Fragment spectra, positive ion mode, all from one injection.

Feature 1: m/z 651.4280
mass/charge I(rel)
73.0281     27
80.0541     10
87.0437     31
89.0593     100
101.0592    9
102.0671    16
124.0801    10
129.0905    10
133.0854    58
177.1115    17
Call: Small ions: 133.0854 C6H13O3+, 129.0905 C7H13O2+, 101.0592 C5H9O2+, 89.0593 C4H9O2+, 87.0437 C4H7O2+, 73.0281 C3H5O2+. Ranked ion formulas (unconfirmed): C33H63O12+ (score 0.14, explains 81%). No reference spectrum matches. It comes off at 29.7 min.

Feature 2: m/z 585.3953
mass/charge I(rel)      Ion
73.0282     33          C3H5O2+
80.0542     15
87.0438     29          C4H7O2+
87.0619     10
89.0594     100         C4H9O2+
101.0593    9           C5H9O2+
102.0671    16
124.0803    11
133.0855    55          C6H13O3+
177.1116    16          C8H17O4+
Call: Ion formula probably C30H58NaO9+. This spectrum alone may not be enough to confirm it. It comes off at 29.7 min.
Chance of each structure for C30H58O9 [M+Na]+: 0.41 CCCCCCCCCCCCCCCCCC(=O)OCCOCCOCCOCCOCCOCC(=O)O; 0.59 none of these

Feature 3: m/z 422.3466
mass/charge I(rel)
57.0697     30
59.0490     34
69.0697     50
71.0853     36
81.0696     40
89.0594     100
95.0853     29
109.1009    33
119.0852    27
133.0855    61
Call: Ranked ion formulas (unconfirmed): C22H48NO6+ (score 0.64, explains 100%). Under C22H48NO6+: fragment formulas: 119.0852 C9H11+, 109.1009 C8H13+, 95.0853 C7H11+, 81.0696 C6H9+, 71.0853 C5H11+, 69.0697 C5H9+, 59.0490 C3H7O+, 57.0697 C4H9+. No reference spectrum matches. It comes off at 29.6 min.

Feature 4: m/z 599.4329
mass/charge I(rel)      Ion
73.0281     33          C3H5O2+
80.0541     14
87.0437     31          C4H7O2+
89.0593     100         C4H9O2+
101.0593    10          C5H9O2+
102.0671    17
117.0905    16          C6H13O2+
124.0801    10
133.0854    56          C6H13O3+
177.1115    17          C8H17O4+
Call: Ion formula probably C30H63O11+. It comes off at 29.7 min.

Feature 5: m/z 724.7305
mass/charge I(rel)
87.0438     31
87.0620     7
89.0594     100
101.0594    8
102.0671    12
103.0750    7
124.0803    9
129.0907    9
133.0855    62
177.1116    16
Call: Small ions: 133.0855 C6H13O3+, 129.0907 C7H13O2+, 103.0750 C5H11O2+, 101.0594 C5H9O2+, 89.0594 C4H9O2+, 87.0438 C4H7O2+. No formula scored well. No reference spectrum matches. It comes off at 29.6 min.

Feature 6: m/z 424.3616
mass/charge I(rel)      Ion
57.0697     33          C4H9+
69.0696     47          C5H9+
71.0853     33          C5H11+
81.0696     42          C6H9+
89.0594     100
95.0850     42          C7H11+
109.1008    36          C8H13+
119.0851    36          C9H11+
121.1007    30          C9H13+
133.0854    69
Call: Likely Laureth-5, CCCCCCCCCCCCOCCOCCOCCOCCOCCO or a close isomer (C22H46O6, [M+NH4]+). It comes off at 29.8 min.
Chance of each structure for C22H46O6 [M+NH4]+: 0.26 Laureth-5, CCCCCCCCCCCCOCCOCCOCCOCCOCCO; 0.03 CCCCCCC(C)CCCCOCCOCCOCCOCCOCCO; 0.03 CCCCCCCCC(C)CCOCCOCCOCCOCCOCCO; 0.68 none of these

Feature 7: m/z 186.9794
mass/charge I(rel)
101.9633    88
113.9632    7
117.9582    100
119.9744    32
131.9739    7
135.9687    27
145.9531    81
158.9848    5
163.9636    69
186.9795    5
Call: Reads as inorganic or metal-containing ion. It comes off at 29.7 min.

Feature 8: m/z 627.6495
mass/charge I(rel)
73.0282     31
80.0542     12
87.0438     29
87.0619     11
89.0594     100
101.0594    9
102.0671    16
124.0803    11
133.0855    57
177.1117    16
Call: Small ions: 133.0855 C6H13O3+, 101.0594 C5H9O2+, 89.0594 C4H9O2+, 87.0438 C4H7O2+, 73.0282 C3H5O2+. No formula scored well. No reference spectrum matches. It comes off at 29.6 min.

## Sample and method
Source: Archangium primigenium
Acquired on: Orbitrap Fusion
This injection: method: Orbitrap Fusion
Title: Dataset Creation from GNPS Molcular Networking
